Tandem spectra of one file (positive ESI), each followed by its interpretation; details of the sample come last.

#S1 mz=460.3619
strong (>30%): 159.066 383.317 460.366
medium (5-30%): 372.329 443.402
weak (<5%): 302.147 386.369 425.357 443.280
Ion formula probably C25H50NO6+. Retention time: 285 s.
Assigned peaks: 159.066: C7H11O4+ | 383.317: C23H43O4+ (loss of C2H7NO2) | 460.366: precursor

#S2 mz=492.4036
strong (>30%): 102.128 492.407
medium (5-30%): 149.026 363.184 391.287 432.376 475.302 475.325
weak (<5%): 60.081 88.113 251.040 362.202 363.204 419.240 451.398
Ion formula probably C30H54NO4+. This scan alone may not settle the call. Estimated probability 0.71. Retention time: 294 s.
Assigned peaks: 102.128: C6H16N+ | 492.407: precursor

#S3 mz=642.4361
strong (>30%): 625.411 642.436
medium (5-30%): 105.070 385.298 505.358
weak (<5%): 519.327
Ion formula probably C38H60NO7+. Estimated probability 0.51. Retention time: 298 s.
Assigned peaks: 105.070: C8H9+ | 625.411: C38H57O7+ (loss of NH3) | 642.436: precursor
Ranked candidates for C38H56O7 [M+NH4]+: CCCCCCCCCCCCCCCC(=O)OCC(O)C1OC(c2ccc(C)cc2)OC2COC(c3ccc(C)cc3)OC21 (in silico) (0.10) | something else (0.90)

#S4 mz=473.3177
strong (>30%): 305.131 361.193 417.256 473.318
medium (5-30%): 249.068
Ion formula probably C29H46O3P+. Likely class: Benzene and substituted derivatives. Estimated probability 0.72. Retention time: 274 s.
Assigned peaks: 249.068: C13H14O3P+ | 305.131: C17H22O3P+ | 361.193: C21H30O3P+ | 417.256: C25H38O3P+ (loss of C4H8) | 473.318: precursor
Ranked candidates for C29H45O3P [M+H]+: CC(C)(C)c1ccc(OP(C)(=O)Oc2ccc(C(C)(C)C)cc2C(C)(C)C)c(C(C)(C)C)c1 (0.30) | bis(2,4-ditert-butylphenyl) methyl phosphite, COP(Oc1ccc(C(C)(C)C)cc1C(C)(C)C)Oc1ccc(C(C)(C)C)cc1C(C)(C)C (0.11) | Cc1cc(C(C)(C)C)c(OP(O)Oc2ccc(C(C)(C)C)cc2C(C)(C)C)c(C(C)(C)C)c1 (0.04) | Cc1cc(C(C)(C)C)cc(C(C)(C)C)c1OP(O)Oc1ccc(C(C)(C)C)cc1C(C)(C)C (0.03) | something else (0.52)

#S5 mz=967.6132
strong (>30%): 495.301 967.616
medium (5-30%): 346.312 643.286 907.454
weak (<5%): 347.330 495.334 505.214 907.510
Ion formula probably C58H90NaO6P2+. Likely class: Benzene and substituted derivatives. Another ion of the same compound would help confirm this. Estimated probability 0.69. Retention time: 281 s.

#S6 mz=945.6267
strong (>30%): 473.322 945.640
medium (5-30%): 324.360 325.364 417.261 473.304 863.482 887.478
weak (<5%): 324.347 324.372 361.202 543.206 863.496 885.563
Ion formula probably C58H91O6P2+. Another ion of the same compound would help confirm this. Retention time: 281 s.

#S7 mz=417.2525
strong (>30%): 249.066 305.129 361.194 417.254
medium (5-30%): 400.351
C25H38O3P+; most likely C25H37O3P as [M+H]+. No structure assigned. Likely class: Benzene and substituted derivatives. Estimated probability 0.89. Retention time: 280 s.
Assigned peaks: 249.066: C13H14O3P+ | 305.129: C17H22O3P+ | 361.194: C21H30O3P+ (loss of C4H8) | 417.254: precursor
Ranked candidates for C25H37O3P [M+H]+: CC(C)(C)c1ccc(OP(C)(=O)Oc2ccc(C(C)(C)C)cc2C(C)(C)C)cc1 (in silico) (0.08) | Cc1ccc(OP(O)Oc2ccc(C(C)(C)C)cc2C(C)(C)C)c(C(C)(C)C)c1 (0.05) | Cc1cc(C(C)(C)C)ccc1OP(O)Oc1ccc(C(C)(C)C)cc1C(C)(C)C (0.04) | something else (0.83)

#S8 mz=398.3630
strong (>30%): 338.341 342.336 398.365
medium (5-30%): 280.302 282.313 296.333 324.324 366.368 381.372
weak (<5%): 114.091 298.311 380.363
Ion formula probably C24H48NO3+. This scan alone may not settle the call. Estimated probability 0.70. Retention time: 290 s.
Assigned peaks: 114.091: C6H12NO+ | 298.311: C19H40NO+ | 338.341: C22H44NO+ (loss of C2H4O2) | 342.336: C21H44NO2+ (loss of C3H4O) | 398.365: precursor

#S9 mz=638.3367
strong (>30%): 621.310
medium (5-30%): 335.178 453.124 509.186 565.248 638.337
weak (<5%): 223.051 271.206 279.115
Ion formula probably C33H54NO7P2+. Estimated probability 0.59. Retention time: 283 s.
Assigned peaks: 223.051: C11H12O3P+ | 279.115: C15H20O3P+ | 453.124: C21H27O7P2+ | 509.186: C25H35O7P2+ | 565.248: C29H43O7P2+ (loss of C4H11N) | 621.310: C33H51O7P2+ (loss of NH3) | 638.337: precursor
Ranked candidates for C33H50O7P2 [M+NH4]+: CC(C)(C)c1ccc(OP2OCC3(CO2)COP(=O)(Oc2ccc(C(C)(C)C)cc2C(C)(C)C)OC3)c(C(C)(C)C)c1 (0.39) | something else (0.61)

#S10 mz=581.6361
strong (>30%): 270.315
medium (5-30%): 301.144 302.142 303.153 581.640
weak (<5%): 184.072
Formula candidates: C38H81N2O+ (score 0.17, explains 50%). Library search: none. Retention time: 283 s.

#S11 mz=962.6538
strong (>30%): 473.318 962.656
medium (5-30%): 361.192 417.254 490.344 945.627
Ion formula probably C58H94NO6P2+. Likely class: Benzene and substituted derivatives. Another ion of the same compound would help confirm this. Estimated probability 0.75. Retention time: 279 s.
Assigned peaks: 945.627: C58H91O6P2+ (loss of NH3) | 962.656: precursor

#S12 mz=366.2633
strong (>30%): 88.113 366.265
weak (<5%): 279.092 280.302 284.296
Ion formula probably C21H36NO4+. Estimated probability 0.85. Retention time: 295 s.
Assigned peaks: 88.113: C5H14N+ | 366.265: precursor

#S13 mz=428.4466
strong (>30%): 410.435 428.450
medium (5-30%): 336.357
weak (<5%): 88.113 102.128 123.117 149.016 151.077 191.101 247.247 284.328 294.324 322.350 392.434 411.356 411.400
Losses from the precursor: H2O to 410.435. Formula candidates: C27H58NO2+ (score 0.65, explains 26%). The first would be C27H57NO2 as [M+H]+. If C27H58NO2+: fragment formulas: 410.435 C27H56NO+, 88.113 C5H14N+. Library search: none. Retention time: 284 s.

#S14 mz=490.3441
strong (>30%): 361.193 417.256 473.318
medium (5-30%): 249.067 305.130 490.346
Ion formula probably C29H49NO3P+. Likely class: Benzene and substituted derivatives. Estimated probability 0.78. Retention time: 275 s.
Assigned peaks: 249.067: C13H14O3P+ | 305.130: C17H22O3P+ | 361.193: C21H30O3P+ | 417.256: C25H38O3P+ (loss of C4H11N) | 473.318: C29H46O3P+ (loss of NH3) | 490.346: precursor
Ranked candidates for C29H45O3P [M+NH4]+: bis(2,4-ditert-butylphenyl) methyl phosphite, COP(Oc1ccc(C(C)(C)C)cc1C(C)(C)C)Oc1ccc(C(C)(C)C)cc1C(C)(C)C (0.30) | CC(C)(C)c1ccc(OP(C)(=O)Oc2ccc(C(C)(C)C)cc2C(C)(C)C)c(C(C)(C)C)c1 (0.11) | something else (0.59)

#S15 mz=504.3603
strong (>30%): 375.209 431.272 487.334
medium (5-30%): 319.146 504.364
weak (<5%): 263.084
Ion formula probably C30H51NO3P+. Another ion of the same compound would help confirm this. Estimated probability 0.84. Retention time: 297 s.
Assigned peaks: 263.084: C14H16O3P+ | 319.146: C18H24O3P+ | 375.209: C22H32O3P+ | 431.272: C26H40O3P+ (loss of C4H11N) | 487.334: C30H48O3P+ (loss of NH3) | 504.364: precursor

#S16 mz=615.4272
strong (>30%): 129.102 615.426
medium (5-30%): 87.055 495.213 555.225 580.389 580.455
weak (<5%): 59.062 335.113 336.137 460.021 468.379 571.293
Losses from the precursor: H2O + NH3 to 580.389. Low-mass fragments fit 87.055 C3H7N2O+. No confident formula. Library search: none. Retention time: 301 s.

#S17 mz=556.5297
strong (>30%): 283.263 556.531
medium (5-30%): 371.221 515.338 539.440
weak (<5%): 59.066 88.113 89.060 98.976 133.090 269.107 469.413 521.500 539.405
Ion formula probably C34H70NO4+. The call may need more than this one scan. Estimated probability 0.58. Retention time: 298 s.
Assigned peaks: 283.263: C18H35O2+ | 556.531: precursor

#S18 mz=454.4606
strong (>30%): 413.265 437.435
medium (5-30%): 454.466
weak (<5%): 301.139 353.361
Ion formula probably C29H60NO2+. Some main peaks are unassigned, so the spectrum may be mixed. Retention time: 287 s.

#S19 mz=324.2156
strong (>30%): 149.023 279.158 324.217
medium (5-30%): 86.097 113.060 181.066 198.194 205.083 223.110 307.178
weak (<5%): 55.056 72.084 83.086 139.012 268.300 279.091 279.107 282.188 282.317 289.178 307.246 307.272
Composition C18H30NO4+; not identified further. This scan alone may not settle the call. Estimated probability 0.91. Retention time: 287 s.
Assigned peaks: 83.086: C6H11+ | 86.097: C5H12N+ | 113.060: C6H9O2+ | 149.023: C8H5O3+ | 279.158: C16H23O4+ (loss of C2H7N) | 289.178: C18H25O3+ (loss of H2O + NH3) | 324.217: precursor

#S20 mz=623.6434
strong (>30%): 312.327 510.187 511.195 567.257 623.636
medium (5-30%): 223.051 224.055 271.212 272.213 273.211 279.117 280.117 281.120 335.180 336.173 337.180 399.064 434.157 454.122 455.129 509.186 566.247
Ion formula probably C40H83N2O2+. This scan alone may not settle the call. Retention time: 283 s.

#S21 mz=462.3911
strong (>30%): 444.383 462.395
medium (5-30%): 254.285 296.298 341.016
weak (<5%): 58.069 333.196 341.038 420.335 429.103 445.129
C29H52NO3+; most likely C29H51NO3 as [M+H]+. No structure assigned. Estimated probability 0.71. Retention time: 295 s.
Assigned peaks: 254.285: C17H36N+ | 444.383: C29H50NO2+ (loss of H2O) | 462.395: precursor

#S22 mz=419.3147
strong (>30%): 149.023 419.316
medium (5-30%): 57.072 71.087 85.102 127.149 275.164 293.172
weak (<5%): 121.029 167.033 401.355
[M+H]+ of C26H42O4; probably Diisononyl phthalate, CC(C)CCCCCCOC(=O)c1ccccc1C(=O)OCCCCCCC(C)C or a near isomer. Likely class: Benzene and substituted derivatives. Estimated probability 0.76. Retention time: 284 s.
Assigned peaks: 85.102: C6H13+ | 121.029: C7H5O2+ | 127.149: C9H19+ | 149.023: C8H5O3+ | 167.033: C8H7O4+ | 275.164: C17H23O3+ | 419.316: precursor
Ranked candidates for C26H42O4 [M+H]+: Diisononyl phthalate, CC(C)CCCCCCOC(=O)c1ccccc1C(=O)OCCCCCCC(C)C (0.76) | Bis(3,5,5-trimethylhexyl) phthalate, CC(CCOC(=O)c1ccccc1C(=O)OCCC(C)CC(C)(C)C)CC(C)(C)C (0.08) | something else (0.16)

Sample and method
Sample origin: Mus musculus
Strain: C57BL/6
Time: 24 weeks of age
Treatment: high-fat diet plus streptozotocin
Material: dorsal root ganglia
Data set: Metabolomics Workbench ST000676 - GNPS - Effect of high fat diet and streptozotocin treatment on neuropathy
